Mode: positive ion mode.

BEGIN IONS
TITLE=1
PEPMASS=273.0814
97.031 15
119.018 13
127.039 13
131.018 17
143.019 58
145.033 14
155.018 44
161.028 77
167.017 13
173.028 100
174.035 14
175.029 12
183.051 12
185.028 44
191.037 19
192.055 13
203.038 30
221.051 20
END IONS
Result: By mass alone: 97.031 C5H5O2+. No confident formula. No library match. Retention time: 16 s.

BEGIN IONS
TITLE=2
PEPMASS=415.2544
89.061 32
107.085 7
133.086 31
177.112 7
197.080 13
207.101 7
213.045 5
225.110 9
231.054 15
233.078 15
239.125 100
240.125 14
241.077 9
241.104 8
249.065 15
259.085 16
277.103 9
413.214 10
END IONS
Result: The ion is C18H39O10+. Much of the strong signal is not assigned to this ion. Retention time: 180 s.

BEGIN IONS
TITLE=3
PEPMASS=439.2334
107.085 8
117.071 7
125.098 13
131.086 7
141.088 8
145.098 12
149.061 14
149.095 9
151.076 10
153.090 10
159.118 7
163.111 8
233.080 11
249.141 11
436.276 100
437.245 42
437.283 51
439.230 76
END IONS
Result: No confident formula. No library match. Retention time: 304 s.

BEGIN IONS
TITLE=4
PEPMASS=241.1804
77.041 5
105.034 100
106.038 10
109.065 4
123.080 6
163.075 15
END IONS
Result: Formula candidates: C14H25O3+ 0.14. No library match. Retention time: 305 s.

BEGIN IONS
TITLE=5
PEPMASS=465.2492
105.032 14
123.080 9 C8H11O+
139.115 9
143.109 12 C8H15O2+
149.023 36 C8H5O3+
149.059 100
163.079 9
163.111 11
189.110 9 C9H17O4+
193.086 9 C11H13O3+
203.128 14 C10H19O4+
227.126 15
233.081 12
249.113 11
381.092 11
462.261 10
463.269 92
465.245 83 C23H38NaO8+ precursor
END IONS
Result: Ion formula probably C23H38NaO8+. Retention time: 311 s.
Candidates for C23H38O8 [M+Na]+, with the chance of each: CCCCOCCOCCOCCOCCOCCOCCOC(=O)c1ccccc1 (48%) | not listed (52%)

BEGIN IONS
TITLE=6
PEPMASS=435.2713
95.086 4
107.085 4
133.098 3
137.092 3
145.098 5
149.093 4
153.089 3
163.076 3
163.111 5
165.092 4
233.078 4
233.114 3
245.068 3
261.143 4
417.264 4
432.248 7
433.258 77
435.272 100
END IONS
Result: Formula candidates: C20H39N2O8+ 0.41. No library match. Retention time: 332 s.

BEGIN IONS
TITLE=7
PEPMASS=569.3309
111.081 6 C7H11O+
125.094 15 C6H14NaO+
153.091 7 C9H13O2+
165.092 7 C10H13O2+
171.100 8 C7H16NaO3+
189.113 7 C9H17O4+
195.101 5
209.156 6 C13H21O2+
227.129 19 C12H19O4+
245.138 8
261.112 10
381.226 16
383.215 6
409.221 18 C20H34NaO7+
566.370 15
567.313 25
567.350 30
569.330 100 C28H50NaO10+ precursor
END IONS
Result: Likely formula C28H50O10 ([M+Na]+, ion C28H50NaO10+). Retention time: 338 s.

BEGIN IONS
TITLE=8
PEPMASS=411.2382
105.034 5 C7H5O+
131.085 5
147.118 6 C11H15+
149.061 14 C9H9O2+
149.097 6 C10H13O+
211.093 7 C9H16NaO4+
224.054 5
227.061 5
239.000 5
409.259 5
411.235 100 C20H36NaO7+ precursor
END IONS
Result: Ion formula probably C20H36NaO7+. Retention time: 370 s.

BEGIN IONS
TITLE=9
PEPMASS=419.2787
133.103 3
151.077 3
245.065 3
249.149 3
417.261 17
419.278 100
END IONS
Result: Ion formula probably C23H40NaO5+. Another ion of the same compound would help confirm this. Retention time: 377 s.

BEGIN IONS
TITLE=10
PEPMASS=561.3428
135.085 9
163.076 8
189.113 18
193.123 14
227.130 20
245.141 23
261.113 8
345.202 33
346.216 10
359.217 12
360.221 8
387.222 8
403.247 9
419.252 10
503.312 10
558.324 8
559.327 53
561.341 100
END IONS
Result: No confident formula. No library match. Retention time: 398 s.

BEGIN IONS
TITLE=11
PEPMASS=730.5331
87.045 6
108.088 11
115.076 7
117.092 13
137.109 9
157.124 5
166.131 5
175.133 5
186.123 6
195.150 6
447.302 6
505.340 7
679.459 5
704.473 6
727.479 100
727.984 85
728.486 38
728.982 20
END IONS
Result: By mass alone: 137.109 C8H13N2+, 87.045 C4H7O2+. No confident formula. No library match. Retention time: 579 s.

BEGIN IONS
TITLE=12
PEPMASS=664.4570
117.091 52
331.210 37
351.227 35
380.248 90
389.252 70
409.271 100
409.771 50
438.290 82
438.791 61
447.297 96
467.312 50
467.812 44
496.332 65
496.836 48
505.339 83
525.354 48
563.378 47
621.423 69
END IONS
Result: Ion formula probably C42H64O4P+. What was isolated is the M+1 isotope of that ion. Retention time: 671 s.

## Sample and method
Organism: Homo sapiens
MS platform: maXis
Preparation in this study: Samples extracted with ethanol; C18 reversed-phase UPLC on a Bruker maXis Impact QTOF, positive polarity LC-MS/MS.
Method: C18 RP-UPLC maXis Impact positive mode
Clinical group: healthy late preterm infant
Material: skin swab
